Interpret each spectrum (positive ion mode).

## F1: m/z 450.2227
strong (>30%): 112.1115 [C7H14N+] 162.0914 [C10H12NO+] 275.1761
medium (5-30%): 136.0756 [C8H10NO+] 163.0970 175.0161 204.1390 [C13H18NO+] 276.1775 285.1510 303.1705 [C17H23N2O3+] 310.0896 320.9929 337.1385 [C16H21N2O6+] 372.1913 [C20H26N3O4+]
Call: Ion formula probably C22H32N3O7+. RT 2.7 min.

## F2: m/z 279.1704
strong (>30%): 120.0806 [C8H10N+]
medium (5-30%): 91.0582 103.0547 [C8H7+] 104.0537 107.0492 [C7H7O+] 119.0454 [C3H7N2O3+] 121.0840 136.0810 171.1177 201.0448 203.0976 204.1396 205.1374 219.0577
Call: Ion C15H23N2O3+, likely [M+H]+ of C15H22N2O3; structure open. RT 2.9 min.

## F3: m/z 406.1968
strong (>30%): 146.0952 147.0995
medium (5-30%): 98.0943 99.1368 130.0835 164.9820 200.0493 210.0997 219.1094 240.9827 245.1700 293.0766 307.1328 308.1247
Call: Ion formula probably C20H28N3O6+. A better scan would help confirm this. RT 3.2 min.

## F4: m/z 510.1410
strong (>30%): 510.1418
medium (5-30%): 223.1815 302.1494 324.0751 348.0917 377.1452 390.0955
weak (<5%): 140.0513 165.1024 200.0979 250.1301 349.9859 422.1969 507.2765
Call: Ion formula probably C26H24NO10+. A better scan would help confirm this. RT 3.3 min.

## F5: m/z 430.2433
strong (>30%): 159.0650 [C7H11O4+] 216.1232 [C10H18NO4+]
medium (5-30%): 115.0387 [C5H7O3+] 123.1161 [C9H15+] 160.0672 217.1273 242.1395 430.2448 [C21H36NO8+ (precursor)]
weak (<5%): 102.0924 110.0708 128.1057 136.0813 176.0892 427.0326
Call: [M+H]+ of C21H35NO8, probably COC(=O)CCC(=O)OCCN1C(C)(C)CC(OC(=O)CCC(=O)OC)CC1(C)C. RT 3.4 min.
Ranked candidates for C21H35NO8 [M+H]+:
COC(=O)CCC(=O)OCCN1C(C)(C)CC(OC(=O)CCC(=O)OC)CC1(C)C: 75%
something else: 25%

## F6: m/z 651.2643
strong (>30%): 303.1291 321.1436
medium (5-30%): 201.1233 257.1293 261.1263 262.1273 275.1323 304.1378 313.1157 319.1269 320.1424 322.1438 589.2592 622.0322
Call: Not annotated. RT 3.4 min.

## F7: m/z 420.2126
strong (>30%): 146.0961 [C10H12N+]
medium (5-30%): 112.1112 [C7H14N+] 120.0825 149.0110 259.1810 [C16H23N2O+] 261.1923 289.1205 307.1278 [C15H19N2O5+]
weak (<5%): 90.9773 155.0043 188.1447 231.1827 269.0918 331.9564
Call: Ion formula probably C21H30N3O6+. RT 3.5 min.

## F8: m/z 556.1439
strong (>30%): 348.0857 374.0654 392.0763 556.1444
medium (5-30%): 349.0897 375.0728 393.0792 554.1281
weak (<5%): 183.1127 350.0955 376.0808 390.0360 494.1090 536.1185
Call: Tentative formulas, best first: C19H30N3O14S+ 0.23. RT 3.6 min.

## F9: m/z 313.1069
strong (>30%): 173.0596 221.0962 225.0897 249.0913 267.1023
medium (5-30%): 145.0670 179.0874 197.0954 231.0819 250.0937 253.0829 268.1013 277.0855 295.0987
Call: Ion C18H17O5+, likely [M+H]+ of C18H16O5; structure open. RT 3.7 min.

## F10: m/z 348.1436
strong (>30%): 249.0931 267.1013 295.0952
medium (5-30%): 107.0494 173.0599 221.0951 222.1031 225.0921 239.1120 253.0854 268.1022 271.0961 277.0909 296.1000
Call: Ion C18H22NO6+, likely [M+NH4]+ of C18H18O6; structure open. RT 3.7 min.

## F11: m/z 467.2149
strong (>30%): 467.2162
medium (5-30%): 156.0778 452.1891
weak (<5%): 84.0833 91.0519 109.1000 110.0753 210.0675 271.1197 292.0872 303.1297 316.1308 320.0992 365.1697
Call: Ion formula C24H32N2NaO6+; adduct and structure open. Another ion of the same compound would help confirm this. RT 3.7 min.

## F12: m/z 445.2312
strong (>30%): 137.0590 [C8H9O2+] 250.1433 [C14H20NO3+]
medium (5-30%): 138.0628 152.0533 179.0701 [C10H11O3+] 182.0424 188.1084 206.1147 251.1453 267.1709 [C14H23N2O3+] 276.0029 277.1243 289.0298 336.1173
Call: Ion C24H33N2O6+, likely [M+H]+ of C24H32N2O6; structure open. A better scan would help confirm this. RT 3.7 min.
Ranked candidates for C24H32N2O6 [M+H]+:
JBIR-94, COc1cc(CCC(=O)NCCCCNC(=O)CCc2ccc(O)c(OC)c2)ccc1O: 48%
something else: 52%

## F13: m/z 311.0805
strong (>30%): 108.0446 [C6H6NO+] 156.0765 [C6H10N3O2+]
medium (5-30%): 92.0494 [C6H6N+] 127.0509 [C5H7N2O2+] 141.0535 154.0607 [C6H8N3O2+] 156.0111 [C6H6NO2S+] 157.0784 173.0582 [C9H7N3O+•] 218.0227 [C6H8N3O4S+] 230.0805 245.1034 [C12H13N4O2+] 311.0800 [C12H15N4O4S+ (precursor)]
weak (<5%): 155.0677
Call: [M+H]+ of C12H14N4O4S, probably Sulfadimethoxine, COc1cc(NS(=O)(=O)c2ccc(N)cc2)nc(OC)n1. Class: Benzene and substituted derivatives. RT 3.8 min.
Ranked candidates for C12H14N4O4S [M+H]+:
Sulfadimethoxine, COc1cc(NS(=O)(=O)c2ccc(N)cc2)nc(OC)n1: 78%
sulphamoprine, COc1cc(OC)nc(NS(=O)(=O)c2ccc(N)cc2)n1: 9%
Sulfadoxine, COc1ncnc(NS(=O)(=O)c2ccc(N)cc2)c1OC: 5%
something else: 8%

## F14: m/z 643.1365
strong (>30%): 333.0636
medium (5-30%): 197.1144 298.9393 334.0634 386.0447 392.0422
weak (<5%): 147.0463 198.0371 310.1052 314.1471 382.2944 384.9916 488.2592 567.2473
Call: Ion formula probably C24H28N8NaO8S2+. A better scan would help confirm this. RT 3.9 min.

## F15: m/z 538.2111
strong (>30%): 183.1021 [C10H15O3+]
medium (5-30%): 182.0950 184.1039 392.0768
weak (<5%): 110.1031 166.0691 307.1058 348.0929 374.0637 375.0570 425.1481 519.3707
Call: Ion formula probably C22H36NO14+. A better scan would help confirm this. RT 3.9 min.

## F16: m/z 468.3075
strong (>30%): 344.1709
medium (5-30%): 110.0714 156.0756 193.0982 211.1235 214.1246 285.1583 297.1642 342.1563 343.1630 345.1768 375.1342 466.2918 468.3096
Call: Ion formula probably C24H42N3O6+. A better scan would help confirm this. Some main peaks are unassigned, so the spectrum may be mixed. RT 3.9 min.

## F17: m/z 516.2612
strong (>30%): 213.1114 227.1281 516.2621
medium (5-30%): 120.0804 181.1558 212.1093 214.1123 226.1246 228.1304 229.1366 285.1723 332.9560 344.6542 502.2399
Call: By mass alone: 120.0804 C8H10N+. RT 3.9 min.

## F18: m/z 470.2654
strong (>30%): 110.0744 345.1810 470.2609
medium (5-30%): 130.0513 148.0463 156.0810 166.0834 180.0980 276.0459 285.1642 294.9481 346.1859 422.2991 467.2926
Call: By mass alone: 156.0810 C11H10N+. RT 3.9 min.

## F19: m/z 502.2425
strong (>30%): 197.1189 [C14H15N+•]
medium (5-30%): 130.0628 171.1177 195.1155 196.1156 213.1144 [C14H15NO+•] 215.1440 294.0872 303.1669 306.0153 316.0461 350.6827 369.0854 423.2365
Call: Ion formula probably C27H36NO8+. A better scan would help confirm this. RT 4.0 min.

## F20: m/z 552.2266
strong (>30%): 197.1180 [C11H17O3+]
medium (5-30%): 196.1124 [C14H14N+] 198.1227 263.0584
Call: Ion formula probably C23H38NO14+. A better scan would help confirm this. RT 4.1 min.

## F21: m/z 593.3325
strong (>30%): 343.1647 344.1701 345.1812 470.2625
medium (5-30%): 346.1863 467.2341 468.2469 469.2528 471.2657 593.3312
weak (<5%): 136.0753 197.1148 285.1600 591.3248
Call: Ion C33H45N4O6+, likely [M+H]+ of C33H44N4O6; structure open. RT 4.2 min.

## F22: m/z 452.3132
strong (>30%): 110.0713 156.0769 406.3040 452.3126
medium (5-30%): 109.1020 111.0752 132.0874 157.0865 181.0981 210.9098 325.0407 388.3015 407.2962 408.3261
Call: Ion formula probably C24H42N3O5+. A better scan would help confirm this. RT 4.3 min.

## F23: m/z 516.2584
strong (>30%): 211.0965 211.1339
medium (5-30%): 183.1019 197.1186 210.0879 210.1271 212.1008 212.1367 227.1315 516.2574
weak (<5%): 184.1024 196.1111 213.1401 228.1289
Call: Ion formula probably C28H38NO8+. A better scan would help confirm this. RT 4.4 min.

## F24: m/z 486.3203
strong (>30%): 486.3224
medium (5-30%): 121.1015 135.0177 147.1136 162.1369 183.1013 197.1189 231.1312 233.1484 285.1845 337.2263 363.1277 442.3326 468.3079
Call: Ion formula probably C29H44NO5+. RT 4.4 min.

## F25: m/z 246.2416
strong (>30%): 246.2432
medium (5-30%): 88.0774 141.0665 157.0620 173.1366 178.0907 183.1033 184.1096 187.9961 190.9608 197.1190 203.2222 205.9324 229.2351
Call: Ion formula probably C14H32NO2+. A better scan would help confirm this. RT 4.5 min.

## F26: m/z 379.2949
strong (>30%): 135.0806 [C9H11O+] 147.0812 [C10H11O+] 151.0756 [C9H11O2+] 161.0945 163.0745 [C10H11O2+] 175.0757 [C11H11O2+] 189.1262 227.1792 245.1898 [C17H25O+] 255.1730 273.1849 344.2579 [C22H34NO2+] 361.2859
medium (5-30%): 157.1012 [C12H13+]
Call: Ion formula probably C22H39N2O3+. RT 4.8 min.

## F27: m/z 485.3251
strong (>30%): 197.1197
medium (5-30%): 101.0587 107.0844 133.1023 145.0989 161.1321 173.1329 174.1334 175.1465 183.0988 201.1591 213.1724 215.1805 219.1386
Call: Ion formula C30H45O5+; adduct and structure open. Some main peaks are unassigned, so the spectrum may be mixed. RT 4.9 min.

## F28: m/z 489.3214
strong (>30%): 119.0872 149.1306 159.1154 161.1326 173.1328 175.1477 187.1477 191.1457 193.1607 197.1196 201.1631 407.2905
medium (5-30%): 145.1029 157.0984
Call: Ion formula C29H45O6+; adduct and structure open. A better scan would help confirm this. RT 5.0 min.

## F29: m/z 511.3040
strong (>30%): 183.1026 225.1129 [C12H17O4+] 511.3040 [C29H44NaO6+ (precursor)]
medium (5-30%): 184.0888 [C13H12O+•] 224.1068 226.1143 465.2524
weak (<5%): 182.0963
Call: Ion formula probably C29H44NaO6+. A better scan would help confirm this. RT 5.0 min.

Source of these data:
Organism: Mus musculus
Acquired on: impact
Run details: material: caecum tissue; extract: methanol-water (1:1); health: healthy; method: C18 RP-UHPLC, Bruker Maxis Impact, positive ESI
Dataset: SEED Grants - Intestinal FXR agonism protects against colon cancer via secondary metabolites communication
Tags: SEED Grants, Mouse, GNPS, Metabolomics
MassIVE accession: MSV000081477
